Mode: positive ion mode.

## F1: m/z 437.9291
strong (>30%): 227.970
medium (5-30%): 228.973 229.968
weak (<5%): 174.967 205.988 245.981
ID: Likely inorganic or metal-containing ion. (p = 0.80). It comes off at 0.4 min.

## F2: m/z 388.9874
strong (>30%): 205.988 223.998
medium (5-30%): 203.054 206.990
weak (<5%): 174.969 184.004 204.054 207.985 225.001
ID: Tentative composition C14H10N2NaO6S2+. (p = 0.57). It comes off at 0.5 min.

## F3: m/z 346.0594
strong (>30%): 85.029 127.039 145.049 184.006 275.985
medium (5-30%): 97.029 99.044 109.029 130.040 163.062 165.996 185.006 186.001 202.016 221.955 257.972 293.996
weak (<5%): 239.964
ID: Neutral losses: C6H10O5 to 184.006. Likely formula C13H15NO8S ([M+H]+, ion C13H16NO8S+). (p = 0.82). It comes off at 0.5 min.
Possible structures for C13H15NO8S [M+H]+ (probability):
O=C1c2ccccc2S(=O)(=O)N1C1OC(CO)C(O)C(O)C1O: 15%
O=S1(=O)N=C(OC2OC(CO)C(O)C(O)C2O)c2ccccc21 (in silico): 3%
something else: 82%

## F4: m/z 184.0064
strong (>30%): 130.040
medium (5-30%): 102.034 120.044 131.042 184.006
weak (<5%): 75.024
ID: Main product ions: 120.044 C7H6NO+, 102.034 C7H4N+. The ion is C7H6NO3S+. Much of the strong signal is not assigned to this ion. It comes off at 0.6 min.

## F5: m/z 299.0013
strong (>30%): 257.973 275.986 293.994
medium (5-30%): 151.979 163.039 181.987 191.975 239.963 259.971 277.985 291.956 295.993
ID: Likely inorganic or metal-containing ion. (p = 0.80). It comes off at 0.6 min.

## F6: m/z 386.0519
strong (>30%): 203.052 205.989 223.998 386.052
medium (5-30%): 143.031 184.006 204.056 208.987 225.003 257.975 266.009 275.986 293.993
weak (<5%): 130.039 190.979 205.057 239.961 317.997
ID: Neutral losses: C6H10O5 to 223.998, C6H12O6 to 205.989. Candidate ion formulas, none certain: C16H12ClF3N3O3+ (92% of fragment height). It comes off at 0.7 min.

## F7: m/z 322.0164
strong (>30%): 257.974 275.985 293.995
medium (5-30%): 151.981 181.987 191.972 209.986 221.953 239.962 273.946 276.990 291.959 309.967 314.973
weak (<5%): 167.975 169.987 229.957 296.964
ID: Likely inorganic or metal-containing ion. (p = 0.80). It comes off at 0.7 min.

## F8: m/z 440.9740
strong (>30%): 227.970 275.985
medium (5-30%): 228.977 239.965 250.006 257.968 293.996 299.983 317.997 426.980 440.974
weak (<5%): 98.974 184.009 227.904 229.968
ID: Likely inorganic or metal-containing ion. (p = 0.65). It comes off at 0.8 min.

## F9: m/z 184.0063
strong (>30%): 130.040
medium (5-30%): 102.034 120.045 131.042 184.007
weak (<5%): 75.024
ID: Fragments: 120.045 C7H6NO+, 102.034 C7H4N+. The ion is C7H6NO3S+. Much of the strong signal is not assigned to this ion. It comes off at 0.9 min.

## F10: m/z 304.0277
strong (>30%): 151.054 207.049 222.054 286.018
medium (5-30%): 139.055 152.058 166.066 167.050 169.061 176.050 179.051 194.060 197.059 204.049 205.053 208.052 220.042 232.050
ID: Neutral losses: H2O to 286.018. Fragment formulas: 286.018 C14H8NO4S+, 222.054 C14H8NO2+, 151.054 C12H7+. Likely formula C14H9NO5S ([M+H]+, ion C14H10NO5S+). (p = 0.97). It comes off at 3.9 min.

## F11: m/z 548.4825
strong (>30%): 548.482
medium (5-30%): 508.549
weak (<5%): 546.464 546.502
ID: Tentative composition C36H63NNaO+. Another ion of the same compound would help confirm this. It comes off at 12.0 min.

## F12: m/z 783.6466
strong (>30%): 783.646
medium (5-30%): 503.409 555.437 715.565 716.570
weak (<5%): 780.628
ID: Tentative composition C48H88NaO6+. It comes off at 12.2 min.

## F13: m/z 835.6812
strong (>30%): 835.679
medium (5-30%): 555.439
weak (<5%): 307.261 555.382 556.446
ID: Tentative composition C54H91O6+. (p = 0.53). It comes off at 12.4 min.

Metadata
Source given for the study: food metagenome
MS platform: maXis
Study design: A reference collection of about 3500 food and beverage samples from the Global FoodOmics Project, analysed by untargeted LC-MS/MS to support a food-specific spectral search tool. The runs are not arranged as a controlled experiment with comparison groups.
Sample metadata: material: food and beverage; extract: ethanol; method: C18 RP-UHPLC, Bruker maXis Impact Q-TOF, positive mode LC-MS/MS
Dataset: Global Foodomics dataset 3500
Keywords: food
